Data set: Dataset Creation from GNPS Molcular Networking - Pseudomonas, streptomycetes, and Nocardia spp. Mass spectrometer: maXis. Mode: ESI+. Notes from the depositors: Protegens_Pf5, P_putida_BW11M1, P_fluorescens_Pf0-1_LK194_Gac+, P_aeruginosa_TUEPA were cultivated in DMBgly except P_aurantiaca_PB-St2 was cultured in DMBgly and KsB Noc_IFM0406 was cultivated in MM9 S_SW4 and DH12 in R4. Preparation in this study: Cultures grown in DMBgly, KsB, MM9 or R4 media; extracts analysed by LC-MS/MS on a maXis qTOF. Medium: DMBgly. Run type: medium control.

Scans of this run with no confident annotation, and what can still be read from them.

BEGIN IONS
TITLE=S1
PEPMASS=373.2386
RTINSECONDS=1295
205.051 100 C6H14NaO4S+
204.043 29
373.240 26 precursor
206.054 8
155.068 8 C6H12NaO3+
324.327 6
98.034 6
207.047 4
END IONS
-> Ion formula probably C18H38NaO4S+.
Structure candidates for C18H38O4S [M+Na]+, most likely first: CCCCCCCCCCCCS(=O)CCOCCOCCO (in silico) 13%; not listed 87%

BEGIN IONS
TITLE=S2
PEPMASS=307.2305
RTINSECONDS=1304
77.006 100 C2H5OS+
307.231 60 precursor
217.163 40 C12H25OS+ (C4H10O2 lost)
71.086 21 C5H11+
85.101 14 C6H13+
245.194 10 C14H29OS+ (C2H6O2 lost)
263.205 7 C14H31O2S+ (C2H4O lost)
69.070 6 C5H9+
218.166 6
235.174 5 C12H27O2S+ (C4H8O lost)
62.990 5 CH3OS+
57.070 5 C4H9+
289.221 4 C16H33O2S+ (H2O lost)
97.101 4 C7H13+
END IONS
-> Tentatively 2-(2-dodecylsulfinylethoxy)ethanol, CCCCCCCCCCCCS(=O)CCOCCO or a related isomer (C16H34O3S, [M+H]+).
Structure candidates for C16H34O3S [M+H]+, most likely first: 2-(2-dodecylsulfinylethoxy)ethanol, CCCCCCCCCCCCS(=O)CCOCCO 46%; not listed 54%

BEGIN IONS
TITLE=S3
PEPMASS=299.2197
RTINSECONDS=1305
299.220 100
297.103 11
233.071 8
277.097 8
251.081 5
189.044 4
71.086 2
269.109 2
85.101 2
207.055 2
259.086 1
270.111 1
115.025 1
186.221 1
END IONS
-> Fragments with one fitting formula: 85.101 C6H13+, 71.086 C5H11+. Formula: undetermined. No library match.

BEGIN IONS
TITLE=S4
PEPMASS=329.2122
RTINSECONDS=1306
161.025 100 C4H10NaO3S+
329.213 68 precursor
160.017 24
310.312 9
83.011 5 C2H4NaO2+
162.028 5
111.042 5 C4H8NaO2+
163.021 4
176.990 4
307.231 3
77.006 3
END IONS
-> Tentatively 2-(2-dodecylsulfinylethoxy)ethanol, CCCCCCCCCCCCS(=O)CCOCCO or a related isomer (C16H34O3S, [M+Na]+). Class: Organooxygen compounds.
Structure candidates for C16H34O3S [M+Na]+, most likely first: 2-(2-dodecylsulfinylethoxy)ethanol, CCCCCCCCCCCCS(=O)CCOCCO 63%; not listed 37%

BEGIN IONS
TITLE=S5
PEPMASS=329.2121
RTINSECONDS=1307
161.025 100
329.213 60 precursor
160.017 25
162.028 6
83.011 6 C2H4NaO2+
111.042 5 C4H8NaO2+
310.311 5
163.021 4
176.990 4
307.231 4
77.006 3
END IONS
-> Tentatively 2-(2-dodecylsulfinylethoxy)ethanol, CCCCCCCCCCCCS(=O)CCOCCO or a related isomer (C16H34O3S, [M+Na]+). Class: Organooxygen compounds.
Structure candidates for C16H34O3S [M+Na]+, most likely first: 2-(2-dodecylsulfinylethoxy)ethanol, CCCCCCCCCCCCS(=O)CCOCCO 63%; not listed 37%

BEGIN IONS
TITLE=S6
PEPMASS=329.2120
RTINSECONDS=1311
161.025 100
329.213 58 precursor
160.017 26
162.028 6
83.010 5 C2H4NaO2+
111.042 5 C4H8NaO2+
163.021 5
176.990 3
END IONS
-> Tentatively 2-(2-dodecylsulfinylethoxy)ethanol, CCCCCCCCCCCCS(=O)CCOCCO or a related isomer (C16H34O3S, [M+Na]+). Class: Organooxygen compounds.
Structure candidates for C16H34O3S [M+Na]+, most likely first: 2-(2-dodecylsulfinylethoxy)ethanol, CCCCCCCCCCCCS(=O)CCOCCO 63%; not listed 37%

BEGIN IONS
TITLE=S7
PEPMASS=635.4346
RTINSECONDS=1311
329.213 100
330.216 26
326.205 11
161.025 10 C4H10NaO3S+
331.211 7
326.706 7
327.205 3
END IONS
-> Tentatively 2-(2-dodecylsulfinylethoxy)ethanol, CCCCCCCCCCCCS(=O)CCOCCO or a related isomer (C16H34O3S, [2M+Na]+). Class: Organooxygen compounds. This ion alone may not settle the call.

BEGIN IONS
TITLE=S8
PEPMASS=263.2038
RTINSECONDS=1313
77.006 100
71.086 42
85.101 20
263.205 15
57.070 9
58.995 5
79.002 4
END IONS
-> Fragments with one fitting formula: 85.101 C6H13+, 71.086 C5H11+, 57.070 C4H9+. Ranked ion formulas (unconfirmed): C14H31O2S+ (84% of fragment height). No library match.

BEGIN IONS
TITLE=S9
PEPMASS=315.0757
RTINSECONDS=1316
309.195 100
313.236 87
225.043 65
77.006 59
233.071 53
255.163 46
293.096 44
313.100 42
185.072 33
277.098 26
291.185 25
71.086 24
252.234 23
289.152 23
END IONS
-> Ion formula C15H17NaO4P+; adduct and structure open. This ion alone may not settle the call. Much of the strong signal is not assigned to this ion.

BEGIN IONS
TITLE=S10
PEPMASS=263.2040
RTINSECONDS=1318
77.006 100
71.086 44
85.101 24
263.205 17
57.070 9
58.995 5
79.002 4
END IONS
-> Fragments with one fitting formula: 85.101 C6H13+, 71.086 C5H11+, 57.070 C4H9+. Ranked ion formulas (unconfirmed): C14H31O2S+ (81% of fragment height). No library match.

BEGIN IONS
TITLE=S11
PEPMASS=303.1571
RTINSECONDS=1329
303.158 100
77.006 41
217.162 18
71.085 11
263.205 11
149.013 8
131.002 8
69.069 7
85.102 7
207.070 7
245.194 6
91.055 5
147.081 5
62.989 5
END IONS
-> Ion formula probably C16H24NaO4+.

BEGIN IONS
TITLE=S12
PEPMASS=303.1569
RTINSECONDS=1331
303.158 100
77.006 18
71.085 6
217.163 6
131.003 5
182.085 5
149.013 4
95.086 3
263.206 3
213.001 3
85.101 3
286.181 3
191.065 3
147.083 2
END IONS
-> Ion formula probably C16H24NaO4+.

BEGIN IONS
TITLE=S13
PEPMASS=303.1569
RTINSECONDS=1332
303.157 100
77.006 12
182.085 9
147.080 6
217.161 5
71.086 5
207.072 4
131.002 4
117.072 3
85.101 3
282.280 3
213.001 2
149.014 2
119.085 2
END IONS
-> Ion formula probably C16H24NaO4+.

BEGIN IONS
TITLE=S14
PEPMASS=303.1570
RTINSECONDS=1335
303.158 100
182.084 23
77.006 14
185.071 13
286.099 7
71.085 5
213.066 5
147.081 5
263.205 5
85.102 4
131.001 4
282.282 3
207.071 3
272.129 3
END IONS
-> Ion formula probably C16H24NaO4+. This scan alone may not settle the call.

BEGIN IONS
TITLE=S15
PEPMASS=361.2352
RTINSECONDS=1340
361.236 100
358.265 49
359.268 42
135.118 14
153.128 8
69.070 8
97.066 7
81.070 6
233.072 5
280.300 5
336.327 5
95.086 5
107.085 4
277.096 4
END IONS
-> Fragments with one fitting formula: 153.128 C10H17O+, 135.118 C10H15+, 107.085 C8H11+, 97.066 C6H9O+, 95.086 C7H11+, 81.070 C6H9+, 69.070 C5H9+. Formula: undetermined. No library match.
